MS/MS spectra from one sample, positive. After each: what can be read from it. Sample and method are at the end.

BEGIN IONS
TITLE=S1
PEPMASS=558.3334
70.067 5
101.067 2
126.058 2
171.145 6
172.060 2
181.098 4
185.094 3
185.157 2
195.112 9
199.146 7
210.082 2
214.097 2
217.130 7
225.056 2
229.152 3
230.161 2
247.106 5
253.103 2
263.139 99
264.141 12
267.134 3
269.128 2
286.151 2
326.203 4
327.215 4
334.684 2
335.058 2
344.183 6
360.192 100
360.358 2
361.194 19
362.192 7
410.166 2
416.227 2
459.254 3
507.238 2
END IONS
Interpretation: [M+H]+ of C29H43N5O6; probably CC(C)C(N)C(=O)NC(C(=O)N1CCCC1C(=O)N1CCCC1C(=O)NC(Cc1ccccc1)C(=O)O)C(C)C or a near isomer. Likely class: Polypeptides. Confidence 0.76. RT = 2.7 min.
Peak assignments: m/z 362.192 C20H28NO5+ | m/z 263.139 C14H19N2O3+ | m/z 217.130 C8H17N4O3+ | m/z 195.112 C10H15N2O2+
Candidates for C29H43N5O6 [M+H]+, with the chance of each: CC(C)C(N)C(=O)NC(C(=O)N1CCCC1C(=O)N1CCCC1C(=O)NC(Cc1ccccc1)C(=O)O)C(C)C: 0.76 | other: 0.24

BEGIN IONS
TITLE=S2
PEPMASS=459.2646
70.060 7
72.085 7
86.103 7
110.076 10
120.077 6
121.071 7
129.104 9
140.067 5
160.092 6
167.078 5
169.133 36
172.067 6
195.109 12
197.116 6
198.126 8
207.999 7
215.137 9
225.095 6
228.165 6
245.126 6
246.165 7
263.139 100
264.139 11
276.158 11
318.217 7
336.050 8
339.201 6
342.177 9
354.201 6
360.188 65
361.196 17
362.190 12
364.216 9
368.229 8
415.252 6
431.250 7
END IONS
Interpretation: Ion formula probably C24H35N4O5+. A better scan would help confirm this. Confidence 0.74. RT = 2.8 min.
Peak assignments: m/z 360.188 C19H26N3O4+ (loss of C5H9NO) | m/z 354.201 C17H28N3O5+ | m/z 342.177 C19H24N3O3+ | m/z 339.201 C16H27N4O4+ | m/z 318.217 C18H28N3O2+ | m/z 264.139 C18H18NO+ | m/z 263.139 C14H19N2O3+ | m/z 215.137 C10H19N2O3+ | m/z 198.126 C14H16N+ | m/z 195.109 C5H15N4O4+ | m/z 169.133 C9H17N2O+ | m/z 129.104 C6H13N2O+ | m/z 120.077 C3H10N3O2+
Candidates for C24H34N4O5 [M+H]+, with the chance of each: CC(C)C(N)C(=O)N1CCCC1C(=O)N1CCCC1C(=O)NC(Cc1ccccc1)C(=O)O (in silico): 0.07 | CC(C)C(NC(=O)C1CCCN1)C(=O)N1CCCC1C(=O)NC(Cc1ccccc1)C(=O)O (in silico): 0.03 | other: 0.90

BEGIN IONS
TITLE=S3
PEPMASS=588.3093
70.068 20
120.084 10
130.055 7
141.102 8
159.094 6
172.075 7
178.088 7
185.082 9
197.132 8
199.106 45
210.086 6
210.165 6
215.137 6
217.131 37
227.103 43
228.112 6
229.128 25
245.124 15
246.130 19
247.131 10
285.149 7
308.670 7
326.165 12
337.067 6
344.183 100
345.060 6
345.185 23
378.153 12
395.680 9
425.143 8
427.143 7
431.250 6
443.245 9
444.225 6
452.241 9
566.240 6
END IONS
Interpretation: Ion C29H42N5O8+, likely [M+H]+ of C29H41N5O8; structure open. A better scan would help confirm this. Confidence 0.82. RT = 2.8 min.
Peak assignments: m/z 427.143 C23H23O8+ | m/z 378.153 C19H24NO7+ | m/z 345.060 C17H13O8+ | m/z 337.067 C14H13N2O8+ | m/z 326.165 C10H24N5O7+ | m/z 285.149 C18H21O3+ | m/z 246.130 C18H16N+ | m/z 245.124 C9H17N4O4+ | m/z 229.128 C9H17N4O3+ | m/z 228.112 C13H14N3O+ | m/z 227.103 C10H15N2O4+ | m/z 210.086 C9H12N3O3+ | m/z 197.132 C15H17+ | m/z 178.088 C10H12NO2+ | m/z 172.075 C11H10NO+ | m/z 141.102 C7H13N2O+

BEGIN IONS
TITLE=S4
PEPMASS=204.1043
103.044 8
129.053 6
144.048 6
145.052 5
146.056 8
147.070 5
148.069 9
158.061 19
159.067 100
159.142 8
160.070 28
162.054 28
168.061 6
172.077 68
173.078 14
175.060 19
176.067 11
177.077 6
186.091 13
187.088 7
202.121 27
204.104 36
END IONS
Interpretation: Likely calcium adduct ion: CaC11H18N+. Confidence 0.67. RT = 2.8 min

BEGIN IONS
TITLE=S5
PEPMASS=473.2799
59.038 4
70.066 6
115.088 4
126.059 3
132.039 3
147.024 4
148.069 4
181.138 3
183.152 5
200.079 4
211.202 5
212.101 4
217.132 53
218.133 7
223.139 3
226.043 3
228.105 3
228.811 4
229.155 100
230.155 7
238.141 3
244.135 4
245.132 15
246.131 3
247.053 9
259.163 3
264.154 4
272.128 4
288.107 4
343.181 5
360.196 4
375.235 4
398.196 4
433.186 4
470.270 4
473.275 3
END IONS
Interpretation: Ion C25H37N4O5+, likely [M+H]+ of C25H36N4O5; structure open. Likely class: Polypeptides. A better scan would help confirm this. Confidence 0.93. RT = 2.8 min.
Peak assignments: m/z 473.275 precursor | m/z 375.235 C20H31N4O3+ (loss of C5H6O2) | m/z 360.196 C24H26NO2+ | m/z 343.181 C23H23N2O+ | m/z 245.132 C19H17+ | m/z 230.155 C15H20NO+ | m/z 229.155 C11H21N2O3+ | m/z 217.132 C13H17N2O+ | m/z 212.101 C9H14N3O3+ | m/z 70.066 C4H8N+
Candidates for C25H36N4O5 [M+H]+, with the chance of each: CCC(C)C(NC(=O)C1CCCN1C(=O)C(Cc1ccccc1)NC(=O)C1CCCN1)C(=O)O (in silico): 0.17 | CC(C)CC(NC(=O)C1CCCN1C(=O)C(Cc1ccccc1)NC(=O)C1CCCN1)C(=O)O (in silico): 0.03 | other: 0.80

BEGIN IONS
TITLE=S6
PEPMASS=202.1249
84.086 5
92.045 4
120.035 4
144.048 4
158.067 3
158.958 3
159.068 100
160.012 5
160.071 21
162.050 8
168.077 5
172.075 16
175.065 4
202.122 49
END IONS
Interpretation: Ion C13H16NO+, likely [M+H]+ of C13H15NO; structure open. A better scan would help confirm this. Confidence 0.73. RT = 2.9 min.
Peak assignments: m/z 202.122 precursor | m/z 172.075 C11H10NO+ (loss of C2H6)
Candidates for C13H15NO [M+H]+, with the chance of each: 2-butyl-1H-quinolin-4-one, CCCCc1cc(=O)c2ccccc2[nH]1: 0.46 | 2-(2-methylpropyl)-1H-quinolin-4-one, CC(C)Cc1cc(=O)c2ccccc2[nH]1: 0.04 | other: 0.50

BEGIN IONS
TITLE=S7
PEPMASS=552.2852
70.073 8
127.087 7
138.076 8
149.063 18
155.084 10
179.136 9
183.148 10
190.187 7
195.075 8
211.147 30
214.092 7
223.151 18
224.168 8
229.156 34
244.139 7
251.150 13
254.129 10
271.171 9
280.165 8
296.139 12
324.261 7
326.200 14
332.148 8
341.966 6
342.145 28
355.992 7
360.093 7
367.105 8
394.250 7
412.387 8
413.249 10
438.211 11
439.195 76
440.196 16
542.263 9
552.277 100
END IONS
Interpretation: Ion formula probably C27H39N5NaO6+. This ion alone may not settle the call. Confidence 0.60. RT = 2.9 min.
Peak assignments: m/z 552.277 precursor | m/z 367.105 C16H16N4NaO5+ | m/z 127.087 C6H11N2O+

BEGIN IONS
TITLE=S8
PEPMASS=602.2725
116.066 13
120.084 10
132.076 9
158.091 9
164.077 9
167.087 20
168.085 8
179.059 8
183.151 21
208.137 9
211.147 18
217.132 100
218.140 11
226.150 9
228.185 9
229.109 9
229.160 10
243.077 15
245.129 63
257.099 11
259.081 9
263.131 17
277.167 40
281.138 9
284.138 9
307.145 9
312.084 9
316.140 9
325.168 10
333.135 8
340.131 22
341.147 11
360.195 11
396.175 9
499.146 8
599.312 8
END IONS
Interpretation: Ion formula probably C29H40N5O7S+. A better scan would help confirm this. Confidence 0.67. RT = 3.0 min.
Peak assignments: m/z 226.150 C6H20N5O4+ | m/z 217.132 C13H17N2O+ | m/z 211.147 C16H19+ | m/z 208.137 C9H22NO2S+ | m/z 183.151 C10H19N2O+ | m/z 167.087 C13H11+ | m/z 158.091 C6H12N3O2+ | m/z 132.076 C4H10N3O2+ | m/z 120.084 C5H14NS+
Candidates for C29H39N5O7S [M+H]+, with the chance of each: CSCCC(NC(=O)C1CCC(=O)N1)C(=O)N1CCCC1C(=O)NC(Cc1ccccc1)C(=O)N1CCCC1C(=O)O (in silico): 0.14 | other: 0.86

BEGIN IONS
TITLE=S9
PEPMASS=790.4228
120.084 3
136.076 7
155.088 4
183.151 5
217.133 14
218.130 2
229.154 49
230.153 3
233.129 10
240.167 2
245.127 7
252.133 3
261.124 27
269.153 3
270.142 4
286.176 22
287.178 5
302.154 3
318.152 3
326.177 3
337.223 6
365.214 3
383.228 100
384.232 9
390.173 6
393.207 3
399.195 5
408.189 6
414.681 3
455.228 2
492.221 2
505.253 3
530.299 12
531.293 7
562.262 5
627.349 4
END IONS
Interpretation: [M+H]+ of C41H55N7O9; probably CCC(C)C(NC(=O)C1CCCN1C(=O)CNC(=O)C1CCCN1C(=O)C(Cc1ccccc1)NC(=O)C1CCCN1C(=O)C(N)Cc1ccc(O)cc1)C(=O)O or a near isomer. Confidence 0.70. RT = 3.1 min.
Peak assignments: m/z 261.124 C14H17N2O3+ | m/z 233.129 C13H17N2O2+ | m/z 229.154 C11H21N2O3+ | m/z 217.133 C13H17N2O+ | m/z 183.151 C10H19N2O+ | m/z 136.076 C8H10NO+
Candidates for C41H55N7O9 [M+H]+, with the chance of each: CCC(C)C(NC(=O)C1CCCN1C(=O)CNC(=O)C1CCCN1C(=O)C(Cc1ccccc1)NC(=O)C1CCCN1C(=O)C(N)Cc1ccc(O)cc1)C(=O)O: 0.70 | other: 0.30

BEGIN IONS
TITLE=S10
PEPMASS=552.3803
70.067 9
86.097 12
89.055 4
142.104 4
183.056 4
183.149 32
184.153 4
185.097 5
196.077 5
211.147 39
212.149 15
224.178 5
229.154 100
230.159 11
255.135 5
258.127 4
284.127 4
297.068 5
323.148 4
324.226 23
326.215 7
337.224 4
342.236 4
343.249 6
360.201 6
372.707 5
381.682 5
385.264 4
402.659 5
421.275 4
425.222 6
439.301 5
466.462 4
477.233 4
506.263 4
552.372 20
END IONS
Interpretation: Ion C28H50N5O6+, likely [M+H]+ of C28H49N5O6; structure open. Confidence 0.76. RT = 3.1 min.
Peak assignments: m/z 552.372 precursor | m/z 258.127 C19H16N+ | m/z 229.154 C11H21N2O3+ | m/z 224.178 C12H22N3O+ | m/z 211.147 C16H19+ | m/z 196.077 C13H10NO+ | m/z 185.097 C13H13O+ | m/z 183.149 C10H19N2O+ | m/z 183.056 C11H7N2O+ | m/z 86.097 C5H12N+
Candidates for C28H49N5O6 [M+H]+, with the chance of each: CC(C)CC(N)C(=O)N1CCCC1C(=O)NC(CC(C)C)C(=O)N1CCCC1C(=O)NC(CC(C)C)C(=O)O: 0.15 | CCC(C)C(N)C(=O)N1CCCC1C(=O)NC(C(=O)N1CCCC1C(=O)NC(C(=O)O)C(C)CC)C(C)CC (in silico): 0.03 | other: 0.82

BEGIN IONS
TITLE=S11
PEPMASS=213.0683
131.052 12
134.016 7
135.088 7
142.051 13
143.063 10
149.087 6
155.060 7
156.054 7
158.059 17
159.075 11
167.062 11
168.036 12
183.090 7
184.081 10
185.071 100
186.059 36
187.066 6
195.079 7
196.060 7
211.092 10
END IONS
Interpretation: Tentatively 2-Amino-3H-phenoxazin-3-one, Nc1cc2nc3ccccc3oc-2cc1=O (C12H8N2O2, [M+H]+). Confidence 0.67. RT = 3.2 min.
Peak assignments: m/z 185.071 C11H9N2O+ (loss of CO) | m/z 167.062 C11H7N2+ (loss of CH2O2) | m/z 158.059 C10H8NO+ (loss of C2HNO) | m/z 155.060 C10H7N2+ (loss of C2H2O2)
Candidates for C12H8N2O2 [M+H]+, with the chance of each: 2-Amino-3H-phenoxazin-3-one, Nc1cc2nc3ccccc3oc-2cc1=O: 0.67 | other: 0.33

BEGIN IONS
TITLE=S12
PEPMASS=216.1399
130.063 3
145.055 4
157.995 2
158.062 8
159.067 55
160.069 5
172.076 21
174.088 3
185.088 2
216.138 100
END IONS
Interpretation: Tentatively Pseudane V, CCCCCc1cc(=O)c2ccccc2[nH]1 (C14H17NO, [M+H]+). Likely class: Quinolines and derivatives. Confidence 0.54. RT = 3.3 min.
Peak assignments: m/z 216.138 precursor | m/z 172.076 C11H10NO+ (loss of C3H8)
Candidates for C14H17NO [M+H]+, with the chance of each: Pseudane V, CCCCCc1cc(=O)c2ccccc2[nH]1: 0.54 | 2-isopentylquinoline-4-one, CC(C)CCc1cc(=O)c2ccccc2[nH]1: 0.10 | other: 0.36

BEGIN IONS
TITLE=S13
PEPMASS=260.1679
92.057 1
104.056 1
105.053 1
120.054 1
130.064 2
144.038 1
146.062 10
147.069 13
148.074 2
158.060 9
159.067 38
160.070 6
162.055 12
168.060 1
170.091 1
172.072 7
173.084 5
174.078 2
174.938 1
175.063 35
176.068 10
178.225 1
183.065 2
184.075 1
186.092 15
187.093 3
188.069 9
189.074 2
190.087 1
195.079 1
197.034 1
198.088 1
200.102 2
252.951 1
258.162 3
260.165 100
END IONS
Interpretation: Likely calcium adduct ion: CaC15H26N+. Confidence 0.70. RT = 3.5 min

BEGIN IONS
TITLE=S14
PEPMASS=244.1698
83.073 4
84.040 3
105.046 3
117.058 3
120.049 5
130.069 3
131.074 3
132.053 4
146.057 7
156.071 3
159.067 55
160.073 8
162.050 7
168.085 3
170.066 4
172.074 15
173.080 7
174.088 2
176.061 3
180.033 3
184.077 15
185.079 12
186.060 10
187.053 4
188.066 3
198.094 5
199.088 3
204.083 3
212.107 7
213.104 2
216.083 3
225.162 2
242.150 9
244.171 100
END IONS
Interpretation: Ion formula probably C16H22NO+. A better scan would help confirm this. RT = 3.6 min

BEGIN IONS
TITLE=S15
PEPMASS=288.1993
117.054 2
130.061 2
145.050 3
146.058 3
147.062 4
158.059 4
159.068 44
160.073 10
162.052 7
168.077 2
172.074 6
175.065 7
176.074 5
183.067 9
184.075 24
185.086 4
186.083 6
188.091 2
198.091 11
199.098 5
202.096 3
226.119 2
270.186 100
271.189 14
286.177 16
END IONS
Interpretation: Ion formula probably C18H26NO2+. A better scan would help confirm this. Confidence 0.62. RT = 3.9 min.
Peak assignments: m/z 270.186 C18H24NO+ (loss of H2O) | m/z 172.074 C11H10NO+ | m/z 158.059 C10H8NO+

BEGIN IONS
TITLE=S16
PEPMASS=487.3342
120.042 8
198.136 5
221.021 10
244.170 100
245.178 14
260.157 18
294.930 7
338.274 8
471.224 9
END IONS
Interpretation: [2M+H]+ of C16H21NO, probably HHQ, CCCCCCCc1cc(=O)c2ccccc2[nH]1. Likely class: Quinolines and derivatives. This ion alone may not settle the call. Confidence 0.86. RT = 4.0 min.
Peak assignments: m/z 244.170 C16H22NO+

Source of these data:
Organism: Pseudomonas aeruginosa
Instrument: microTOF LC
Preparation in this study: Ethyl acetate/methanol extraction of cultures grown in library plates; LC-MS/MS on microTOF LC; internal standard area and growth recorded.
Extract: ethyl acetate/methanol
Strain: PA14
Genotype: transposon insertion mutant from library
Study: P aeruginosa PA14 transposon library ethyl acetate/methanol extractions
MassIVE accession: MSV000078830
